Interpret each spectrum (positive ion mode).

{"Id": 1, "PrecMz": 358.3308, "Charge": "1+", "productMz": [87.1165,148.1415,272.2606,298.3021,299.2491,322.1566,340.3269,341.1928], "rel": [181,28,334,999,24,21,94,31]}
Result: Ion formula probably C21H44NO3+. Much of the strong signal is not assigned to this ion. tR 11.3 min.

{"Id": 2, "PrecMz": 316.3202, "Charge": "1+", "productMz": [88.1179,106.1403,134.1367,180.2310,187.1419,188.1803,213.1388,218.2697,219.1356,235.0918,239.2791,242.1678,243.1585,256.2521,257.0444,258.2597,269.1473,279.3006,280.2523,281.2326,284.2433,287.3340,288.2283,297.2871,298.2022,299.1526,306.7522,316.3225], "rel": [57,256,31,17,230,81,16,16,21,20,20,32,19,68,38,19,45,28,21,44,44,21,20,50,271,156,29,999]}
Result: Ion formula probably C19H42NO2+. tR 9.5 min.

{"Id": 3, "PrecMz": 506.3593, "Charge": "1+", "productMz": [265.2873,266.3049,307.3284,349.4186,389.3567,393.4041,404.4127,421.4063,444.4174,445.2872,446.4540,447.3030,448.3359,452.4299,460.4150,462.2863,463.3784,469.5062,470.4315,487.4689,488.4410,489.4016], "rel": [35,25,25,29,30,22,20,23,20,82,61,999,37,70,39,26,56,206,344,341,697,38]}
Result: Ion formula probably C26H53NO6P+. Much of the strong signal is not assigned to this ion. tR 9.4 min.

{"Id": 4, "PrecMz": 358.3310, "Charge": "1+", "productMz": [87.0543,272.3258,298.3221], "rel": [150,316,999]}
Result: Ion formula probably C21H44NO3+. A better scan would help confirm this. tR 10.6 min.

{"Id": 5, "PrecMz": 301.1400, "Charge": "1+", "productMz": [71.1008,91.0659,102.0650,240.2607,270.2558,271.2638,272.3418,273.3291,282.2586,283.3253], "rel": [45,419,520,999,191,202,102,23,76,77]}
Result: Ion formula probably C16H22NaO4+. A better scan would help confirm this. Much of the strong signal is not assigned to this ion. tR 9.2 min.

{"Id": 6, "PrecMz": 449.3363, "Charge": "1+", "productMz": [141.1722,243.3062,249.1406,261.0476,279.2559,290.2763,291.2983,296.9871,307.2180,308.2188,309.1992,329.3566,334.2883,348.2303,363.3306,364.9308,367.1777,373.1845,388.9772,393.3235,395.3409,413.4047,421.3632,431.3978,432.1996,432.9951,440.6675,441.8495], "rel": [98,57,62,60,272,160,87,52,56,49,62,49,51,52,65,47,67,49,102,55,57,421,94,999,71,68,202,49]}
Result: Ion formula probably C26H45N2O4+. A better scan would help confirm this. Much of the strong signal is not assigned to this ion. tR 10.8 min.

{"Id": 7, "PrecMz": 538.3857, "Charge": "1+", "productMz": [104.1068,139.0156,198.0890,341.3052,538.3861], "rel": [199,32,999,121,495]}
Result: C27H57NO7P+; most likely C27H56NO7P as [M+H]+. No structure assigned. Class: Glycerophospholipids. tR 10.2 min.
Possible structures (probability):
- CCCCCCCCCCCCCCCCOCC(COP(=O)([O-])OCCC[N+](C)(C)C)OC(C)=O as [M+H]+, p=0.07
- CCCCCCCCCCCCCCCCOCC(COP(=O)(OC)OCC[N+](C)(C)C)OC(C)=O as [M]+, p=0.04
- CCCCCCCCCCCCCCCCCC(=O)OCC(O)COP(=O)([O-])OCCC[N+](C)(C)C as [M+H]+, p=0.04
- something else, p=0.85

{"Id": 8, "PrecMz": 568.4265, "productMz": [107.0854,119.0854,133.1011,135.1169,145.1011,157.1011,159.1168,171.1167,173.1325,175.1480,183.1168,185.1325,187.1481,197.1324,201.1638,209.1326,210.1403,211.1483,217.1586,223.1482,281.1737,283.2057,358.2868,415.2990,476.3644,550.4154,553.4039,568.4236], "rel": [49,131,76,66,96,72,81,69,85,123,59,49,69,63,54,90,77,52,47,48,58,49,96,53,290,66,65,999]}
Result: Tentative formulas, best first: C36H59NO2P+ (score 0.28, explains 96%). Mass differences fit H2O to 550.4154. Fragments with one fitting formula: 173.1325 C13H17+, 171.1167 C13H15+, 159.1168 C12H15+, 157.1011 C12H13+, 145.1011 C11H13+, 135.1169 C10H15+, 133.1011 C10H13+, 119.0854 C9H11+. tR 11.1 min.

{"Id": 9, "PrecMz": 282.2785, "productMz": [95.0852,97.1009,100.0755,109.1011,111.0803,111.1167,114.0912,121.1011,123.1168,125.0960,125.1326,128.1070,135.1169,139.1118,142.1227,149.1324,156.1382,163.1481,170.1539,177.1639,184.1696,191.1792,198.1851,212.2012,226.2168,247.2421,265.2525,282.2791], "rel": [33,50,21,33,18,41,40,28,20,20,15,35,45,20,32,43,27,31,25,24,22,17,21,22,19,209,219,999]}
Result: Tentatively the lipid FA 18:1 amide (C18H35NO, [M+H]+). tR 9.5 min.

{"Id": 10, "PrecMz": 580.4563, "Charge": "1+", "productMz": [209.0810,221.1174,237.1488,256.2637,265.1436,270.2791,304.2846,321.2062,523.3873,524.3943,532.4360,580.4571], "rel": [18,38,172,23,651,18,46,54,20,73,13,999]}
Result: Ion formula probably C34H62NO6+. A better scan would help confirm this. tR 10.1 min.

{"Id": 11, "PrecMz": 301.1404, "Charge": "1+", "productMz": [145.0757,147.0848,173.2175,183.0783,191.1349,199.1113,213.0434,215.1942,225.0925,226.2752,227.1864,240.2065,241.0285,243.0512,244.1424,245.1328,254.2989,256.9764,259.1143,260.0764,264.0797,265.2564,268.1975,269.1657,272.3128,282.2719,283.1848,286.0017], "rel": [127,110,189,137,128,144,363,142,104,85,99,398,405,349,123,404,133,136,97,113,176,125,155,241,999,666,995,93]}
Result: Ion formula probably C16H22NaO4+. tR 10.0 min.

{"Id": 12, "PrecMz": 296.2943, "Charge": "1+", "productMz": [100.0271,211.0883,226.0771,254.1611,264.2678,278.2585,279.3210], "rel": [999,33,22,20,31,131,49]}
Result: Ion formula probably C19H38NO+. A better scan would help confirm this. tR 11.6 min.

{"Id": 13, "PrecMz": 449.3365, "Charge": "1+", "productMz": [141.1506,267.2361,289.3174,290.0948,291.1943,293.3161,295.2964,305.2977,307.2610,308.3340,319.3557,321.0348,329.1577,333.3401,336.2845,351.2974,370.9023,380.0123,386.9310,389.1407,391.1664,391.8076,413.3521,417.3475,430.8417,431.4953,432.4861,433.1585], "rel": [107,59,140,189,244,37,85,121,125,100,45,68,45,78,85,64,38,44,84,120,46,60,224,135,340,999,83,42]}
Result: Ion formula probably C26H45N2O4+. A better scan would help confirm this. Much of the strong signal is not assigned to this ion. tR 11.5 min.

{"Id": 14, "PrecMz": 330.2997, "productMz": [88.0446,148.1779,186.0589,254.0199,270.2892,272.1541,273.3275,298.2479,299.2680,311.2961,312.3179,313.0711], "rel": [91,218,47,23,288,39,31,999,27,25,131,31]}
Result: Ion formula probably C19H40NO3+. tR 10.0 min.

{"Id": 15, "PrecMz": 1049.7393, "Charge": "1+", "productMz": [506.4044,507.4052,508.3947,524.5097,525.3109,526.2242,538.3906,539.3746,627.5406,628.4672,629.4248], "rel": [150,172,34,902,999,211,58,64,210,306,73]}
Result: Ion formula probably C52H109N2O14P2+. The selected precursor is its M+2 isotope peak. tR 9.0 min.

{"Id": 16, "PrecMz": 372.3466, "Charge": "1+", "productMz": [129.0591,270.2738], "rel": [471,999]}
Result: Composition C22H46NO3+; not identified further. A better scan would help confirm this. Much of the strong signal is not assigned to this ion. tR 11.3 min.

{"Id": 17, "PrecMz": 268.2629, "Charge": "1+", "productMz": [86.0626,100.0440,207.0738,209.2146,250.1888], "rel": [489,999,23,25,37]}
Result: Ion formula probably C17H34NO+. A better scan would help confirm this. Much of the strong signal is not assigned to this ion. tR 9.3 min.

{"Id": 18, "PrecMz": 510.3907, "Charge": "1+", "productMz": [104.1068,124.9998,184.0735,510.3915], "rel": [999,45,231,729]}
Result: Likely the lipid LPC O-18:0 (C26H56NO6P, [M+H]+). tR 9.8 min.

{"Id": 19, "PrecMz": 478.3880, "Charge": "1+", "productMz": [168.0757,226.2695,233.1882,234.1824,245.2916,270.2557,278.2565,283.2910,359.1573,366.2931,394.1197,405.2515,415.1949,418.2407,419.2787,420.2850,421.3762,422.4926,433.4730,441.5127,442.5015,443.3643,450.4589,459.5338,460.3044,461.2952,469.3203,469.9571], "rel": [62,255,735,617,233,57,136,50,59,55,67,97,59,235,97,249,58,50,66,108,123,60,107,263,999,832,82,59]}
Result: Ion formula probably C29H52NO4+. A better scan would help confirm this. Much of the strong signal is not assigned to this ion. tR 11.5 min.

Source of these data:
Sample origin: Homo sapiens
Method: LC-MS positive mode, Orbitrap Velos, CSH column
Extract: modified Folch chloroform/methanol
Material: plasma
Study: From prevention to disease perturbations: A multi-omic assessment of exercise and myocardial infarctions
